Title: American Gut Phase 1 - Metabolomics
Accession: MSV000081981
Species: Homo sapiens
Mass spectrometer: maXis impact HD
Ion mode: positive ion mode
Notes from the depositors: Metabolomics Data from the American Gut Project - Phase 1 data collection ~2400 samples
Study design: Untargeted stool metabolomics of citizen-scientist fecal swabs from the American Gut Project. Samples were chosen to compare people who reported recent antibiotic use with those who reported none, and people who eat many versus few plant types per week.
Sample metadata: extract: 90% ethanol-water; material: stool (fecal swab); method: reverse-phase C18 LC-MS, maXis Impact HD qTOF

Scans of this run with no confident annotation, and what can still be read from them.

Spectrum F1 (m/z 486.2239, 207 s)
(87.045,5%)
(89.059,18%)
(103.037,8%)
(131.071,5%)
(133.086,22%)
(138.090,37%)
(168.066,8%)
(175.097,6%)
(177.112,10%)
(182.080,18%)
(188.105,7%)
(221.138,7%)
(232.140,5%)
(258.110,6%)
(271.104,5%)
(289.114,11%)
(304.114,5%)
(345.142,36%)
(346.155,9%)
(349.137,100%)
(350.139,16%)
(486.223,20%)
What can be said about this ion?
Small ions: 138.090 C8H12NO+, 89.059 C4H9O2+. Often a marker: 89.059 (polyethylene glycol unit); isomers are possible.

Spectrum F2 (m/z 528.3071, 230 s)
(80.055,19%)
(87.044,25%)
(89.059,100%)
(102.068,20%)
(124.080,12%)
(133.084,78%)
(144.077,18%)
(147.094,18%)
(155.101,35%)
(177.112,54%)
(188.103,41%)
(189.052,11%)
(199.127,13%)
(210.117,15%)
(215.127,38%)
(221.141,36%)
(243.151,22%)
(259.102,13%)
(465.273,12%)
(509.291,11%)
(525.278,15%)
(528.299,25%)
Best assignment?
Best ion formula, uncertain: C27H47NO7P+. The call may need more than this one scan.

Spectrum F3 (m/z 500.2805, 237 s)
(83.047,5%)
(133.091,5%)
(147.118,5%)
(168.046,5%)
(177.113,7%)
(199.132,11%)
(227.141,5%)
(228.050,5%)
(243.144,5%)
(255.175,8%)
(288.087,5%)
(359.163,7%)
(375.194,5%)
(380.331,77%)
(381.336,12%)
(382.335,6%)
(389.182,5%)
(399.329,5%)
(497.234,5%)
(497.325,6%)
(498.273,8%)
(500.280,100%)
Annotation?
Best ion formula, uncertain: C27H43NNaO4S+. This ion alone may not settle the call.

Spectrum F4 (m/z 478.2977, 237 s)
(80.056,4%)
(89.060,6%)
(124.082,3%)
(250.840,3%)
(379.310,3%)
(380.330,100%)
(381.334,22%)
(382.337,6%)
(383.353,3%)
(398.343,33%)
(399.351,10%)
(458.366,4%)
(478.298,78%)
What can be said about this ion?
Best ion formula, uncertain: C27H44NO4S+. Likely class: Steroids and steroid derivatives.

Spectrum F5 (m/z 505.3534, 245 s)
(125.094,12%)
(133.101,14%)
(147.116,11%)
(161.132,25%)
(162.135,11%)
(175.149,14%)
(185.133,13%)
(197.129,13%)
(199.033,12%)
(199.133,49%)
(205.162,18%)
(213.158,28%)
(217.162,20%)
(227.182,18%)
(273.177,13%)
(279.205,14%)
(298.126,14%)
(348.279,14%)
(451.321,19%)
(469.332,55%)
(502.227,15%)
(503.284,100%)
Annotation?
Neutral losses: 2 H2O to 469.332, 3 H2O to 451.321. Small ions: 161.132 C12H17+, 147.116 C11H15+, 133.101 C10H13+.

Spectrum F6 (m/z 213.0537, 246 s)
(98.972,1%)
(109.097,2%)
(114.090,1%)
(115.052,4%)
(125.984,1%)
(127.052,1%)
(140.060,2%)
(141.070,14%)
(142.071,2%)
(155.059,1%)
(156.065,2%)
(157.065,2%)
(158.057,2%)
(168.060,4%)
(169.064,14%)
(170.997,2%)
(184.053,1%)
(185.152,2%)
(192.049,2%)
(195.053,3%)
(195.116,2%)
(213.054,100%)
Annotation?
Neutral losses: CO2 to 169.064. Composition C13H9O3+; not identified further. A better scan would help confirm this.

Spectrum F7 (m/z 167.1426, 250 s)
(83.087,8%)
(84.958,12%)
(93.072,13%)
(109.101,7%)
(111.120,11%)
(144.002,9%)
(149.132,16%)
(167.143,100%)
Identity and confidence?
Neutral losses: H2O to 149.132. Fragments: 149.132 C11H17+, 109.101 C8H13+. Best ion formula, uncertain: C11H19O+.

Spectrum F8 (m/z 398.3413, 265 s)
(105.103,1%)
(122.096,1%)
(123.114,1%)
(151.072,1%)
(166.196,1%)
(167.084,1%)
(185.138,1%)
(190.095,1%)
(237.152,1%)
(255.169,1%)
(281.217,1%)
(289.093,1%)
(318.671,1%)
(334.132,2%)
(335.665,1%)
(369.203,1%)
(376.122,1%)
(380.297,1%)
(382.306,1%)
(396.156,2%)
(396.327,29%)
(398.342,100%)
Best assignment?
Best ion formula, uncertain: C27H44NO+.

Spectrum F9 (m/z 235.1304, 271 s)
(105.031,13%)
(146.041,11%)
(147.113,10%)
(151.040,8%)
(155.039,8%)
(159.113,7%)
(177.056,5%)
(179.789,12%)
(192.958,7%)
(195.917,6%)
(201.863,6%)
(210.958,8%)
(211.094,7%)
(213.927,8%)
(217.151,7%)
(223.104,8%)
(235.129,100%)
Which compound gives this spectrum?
Composition C12H20NaO3+; not identified further. This ion alone may not settle the call.

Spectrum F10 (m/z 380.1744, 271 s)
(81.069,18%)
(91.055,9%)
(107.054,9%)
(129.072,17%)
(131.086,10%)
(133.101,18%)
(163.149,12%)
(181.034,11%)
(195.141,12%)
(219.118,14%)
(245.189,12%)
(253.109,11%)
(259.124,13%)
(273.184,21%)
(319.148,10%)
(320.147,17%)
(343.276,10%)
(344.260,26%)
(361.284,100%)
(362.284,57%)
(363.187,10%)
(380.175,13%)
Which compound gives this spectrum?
Small ions: 133.101 C10H13+, 131.086 C10H11+.

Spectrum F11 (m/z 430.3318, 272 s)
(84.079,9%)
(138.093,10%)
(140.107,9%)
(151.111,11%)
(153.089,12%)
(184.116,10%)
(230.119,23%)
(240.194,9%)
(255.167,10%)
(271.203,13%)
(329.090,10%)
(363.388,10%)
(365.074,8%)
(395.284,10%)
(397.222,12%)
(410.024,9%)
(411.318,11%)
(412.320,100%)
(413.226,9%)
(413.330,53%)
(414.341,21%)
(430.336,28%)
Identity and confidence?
Neutral losses: H2O to 412.320. Fragments: 412.320 C27H42NO2+, 151.111 C10H15O+. Best ion formula, uncertain: C27H44NO3+.

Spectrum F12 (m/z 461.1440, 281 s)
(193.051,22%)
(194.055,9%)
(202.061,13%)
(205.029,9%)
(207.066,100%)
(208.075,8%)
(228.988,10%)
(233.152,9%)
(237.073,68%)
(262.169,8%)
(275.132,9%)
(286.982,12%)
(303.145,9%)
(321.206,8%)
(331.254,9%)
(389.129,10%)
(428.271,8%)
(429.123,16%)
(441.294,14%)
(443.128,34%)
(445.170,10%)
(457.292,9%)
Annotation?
Best ion formula, uncertain: C23H25O10+. A better scan would help confirm this.

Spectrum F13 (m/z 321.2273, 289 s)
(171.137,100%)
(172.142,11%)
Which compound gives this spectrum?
[M+H]+ of C16H32O6, probably 2-[2-[2-(2-hydroxyethoxy)ethoxy]ethoxy]ethyl octanoate, CCCCCCCC(=O)OCCOCCOCCOCCO. Likely class: Fatty Acyls. A better scan would help confirm this.
Structure candidates for C16H32O6 [M+H]+, most likely first: 2-[2-[2-(2-hydroxyethoxy)ethoxy]ethoxy]ethyl octanoate, CCCCCCCC(=O)OCCOCCOCCOCCO 0.74; none of these 0.26

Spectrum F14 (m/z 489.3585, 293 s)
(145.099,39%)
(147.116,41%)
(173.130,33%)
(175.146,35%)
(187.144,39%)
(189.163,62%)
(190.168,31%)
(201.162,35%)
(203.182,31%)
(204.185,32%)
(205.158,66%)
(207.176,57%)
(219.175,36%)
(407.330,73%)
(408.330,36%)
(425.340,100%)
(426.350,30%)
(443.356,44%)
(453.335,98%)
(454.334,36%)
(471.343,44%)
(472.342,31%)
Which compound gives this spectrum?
Neutral losses: CH2O2 + H2O to 425.340. Best ion formula, uncertain: C30H49O5+. This ion alone may not settle the call.

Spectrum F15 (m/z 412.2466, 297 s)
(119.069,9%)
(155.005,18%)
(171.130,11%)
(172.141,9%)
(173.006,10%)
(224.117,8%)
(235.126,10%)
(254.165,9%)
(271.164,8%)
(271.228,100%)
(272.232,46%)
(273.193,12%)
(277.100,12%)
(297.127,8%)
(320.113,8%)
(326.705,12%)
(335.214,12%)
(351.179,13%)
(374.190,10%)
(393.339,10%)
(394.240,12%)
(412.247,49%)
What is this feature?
Neutral losses: C2H8NO4P to 271.228. Best ion formula, uncertain: C18H39NO7P+.
